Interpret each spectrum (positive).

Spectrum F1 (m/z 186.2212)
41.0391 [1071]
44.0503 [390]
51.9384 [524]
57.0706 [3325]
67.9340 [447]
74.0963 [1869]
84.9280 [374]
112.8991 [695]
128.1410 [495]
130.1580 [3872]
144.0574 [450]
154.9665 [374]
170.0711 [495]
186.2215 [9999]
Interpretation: Best ion formula, uncertain: C12H28N+. This spectrum alone may not be enough to confirm it. Estimated probability 0.84.

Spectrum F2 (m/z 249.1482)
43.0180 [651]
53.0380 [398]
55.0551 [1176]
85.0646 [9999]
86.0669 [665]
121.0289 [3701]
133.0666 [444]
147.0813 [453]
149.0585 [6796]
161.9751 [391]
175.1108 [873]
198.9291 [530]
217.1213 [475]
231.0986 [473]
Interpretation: By mass alone: 85.0646 C5H9O+, 43.0180 C2H3O+.

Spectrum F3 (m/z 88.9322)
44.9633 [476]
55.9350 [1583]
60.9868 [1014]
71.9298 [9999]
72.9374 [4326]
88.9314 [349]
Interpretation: Likely inorganic or metal-containing ion. Estimated probability 0.80.

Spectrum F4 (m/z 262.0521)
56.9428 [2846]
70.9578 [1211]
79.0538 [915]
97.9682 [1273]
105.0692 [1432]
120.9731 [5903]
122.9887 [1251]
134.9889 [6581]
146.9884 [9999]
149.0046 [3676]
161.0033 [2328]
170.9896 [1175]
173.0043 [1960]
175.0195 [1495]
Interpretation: Probably not a sample metabolite as such: iron adduct ion, FeC12H16NO2+. Estimated probability 0.82.

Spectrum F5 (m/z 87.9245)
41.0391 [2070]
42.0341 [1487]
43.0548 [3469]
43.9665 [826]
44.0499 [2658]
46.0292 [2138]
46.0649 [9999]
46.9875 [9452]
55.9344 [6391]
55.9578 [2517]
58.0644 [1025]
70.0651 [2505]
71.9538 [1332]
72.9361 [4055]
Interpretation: No confident match or formula.

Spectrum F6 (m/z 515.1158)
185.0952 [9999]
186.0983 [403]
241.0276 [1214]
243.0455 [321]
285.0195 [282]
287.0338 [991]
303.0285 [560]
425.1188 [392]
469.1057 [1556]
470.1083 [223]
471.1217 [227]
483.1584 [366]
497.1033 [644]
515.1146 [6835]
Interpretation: Not annotated.

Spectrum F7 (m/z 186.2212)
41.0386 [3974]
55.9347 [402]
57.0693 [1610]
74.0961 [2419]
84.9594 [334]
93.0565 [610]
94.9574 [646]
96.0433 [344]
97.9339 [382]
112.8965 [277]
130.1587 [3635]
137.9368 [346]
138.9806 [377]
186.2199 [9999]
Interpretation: Best ion formula, uncertain: C12H28N+. This spectrum alone may not be enough to confirm it. Estimated probability 0.80.

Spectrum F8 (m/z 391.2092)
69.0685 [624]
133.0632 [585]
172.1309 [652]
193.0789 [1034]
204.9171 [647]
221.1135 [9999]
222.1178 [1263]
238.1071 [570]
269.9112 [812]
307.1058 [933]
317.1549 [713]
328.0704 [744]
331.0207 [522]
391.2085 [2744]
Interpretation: Best ion formula, uncertain: C20H32NaO6+. Estimated probability 0.84.

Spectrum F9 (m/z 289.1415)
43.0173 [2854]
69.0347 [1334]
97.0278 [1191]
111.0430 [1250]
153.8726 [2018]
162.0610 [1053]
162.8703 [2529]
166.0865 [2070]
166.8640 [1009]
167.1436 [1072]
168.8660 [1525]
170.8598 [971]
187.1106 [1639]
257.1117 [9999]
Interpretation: By mass alone: 166.0865 C9H12NO2+, 43.0173 C2H3O+.

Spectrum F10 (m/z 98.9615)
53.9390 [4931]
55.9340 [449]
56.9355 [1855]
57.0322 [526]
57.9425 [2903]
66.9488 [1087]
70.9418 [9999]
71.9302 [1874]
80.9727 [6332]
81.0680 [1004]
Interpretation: Likely inorganic or metal-containing ion. Estimated probability 0.80.

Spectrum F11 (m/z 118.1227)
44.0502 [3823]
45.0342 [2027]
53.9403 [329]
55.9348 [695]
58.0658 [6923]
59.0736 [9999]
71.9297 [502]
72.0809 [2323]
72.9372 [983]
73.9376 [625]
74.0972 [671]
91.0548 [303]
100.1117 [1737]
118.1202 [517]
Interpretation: Tentatively N,N-Diethylethanolamine, CCN(CC)CCO (C6H15NO, [M+H]+). This spectrum alone may not be enough to confirm it. Estimated probability 0.56.
Possible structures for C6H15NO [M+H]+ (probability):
N,N-Diethylethanolamine, CCN(CC)CCO: 0.56
other: 0.44

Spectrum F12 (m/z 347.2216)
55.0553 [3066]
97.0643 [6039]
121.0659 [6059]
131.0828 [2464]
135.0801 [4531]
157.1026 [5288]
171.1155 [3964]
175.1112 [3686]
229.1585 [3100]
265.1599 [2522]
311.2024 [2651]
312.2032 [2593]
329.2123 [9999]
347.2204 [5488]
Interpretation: By mass alone: 135.0801 C9H11O+, 97.0643 C6H9O+.

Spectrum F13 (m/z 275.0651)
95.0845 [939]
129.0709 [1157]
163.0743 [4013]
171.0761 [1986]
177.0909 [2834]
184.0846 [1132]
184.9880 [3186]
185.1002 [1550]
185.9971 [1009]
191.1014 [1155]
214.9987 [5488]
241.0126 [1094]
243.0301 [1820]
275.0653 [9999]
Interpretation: By mass alone: 171.0761 C7H11N2O3+.

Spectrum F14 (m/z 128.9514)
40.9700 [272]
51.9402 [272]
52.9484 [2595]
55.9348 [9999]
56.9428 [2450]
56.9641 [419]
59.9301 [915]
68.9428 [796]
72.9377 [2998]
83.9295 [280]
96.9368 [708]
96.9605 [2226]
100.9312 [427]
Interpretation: Likely inorganic or metal-containing ion. Estimated probability 0.80.

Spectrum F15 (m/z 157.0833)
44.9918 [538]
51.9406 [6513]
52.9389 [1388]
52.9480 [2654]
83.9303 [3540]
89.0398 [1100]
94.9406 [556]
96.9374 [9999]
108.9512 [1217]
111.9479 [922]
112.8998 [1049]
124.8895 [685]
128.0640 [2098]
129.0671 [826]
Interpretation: Likely inorganic or metal-containing ion. Estimated probability 0.80.

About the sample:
Organism or sample type: Homo sapiens
Instrument: 6545 Q-TOF LC/MS
Title: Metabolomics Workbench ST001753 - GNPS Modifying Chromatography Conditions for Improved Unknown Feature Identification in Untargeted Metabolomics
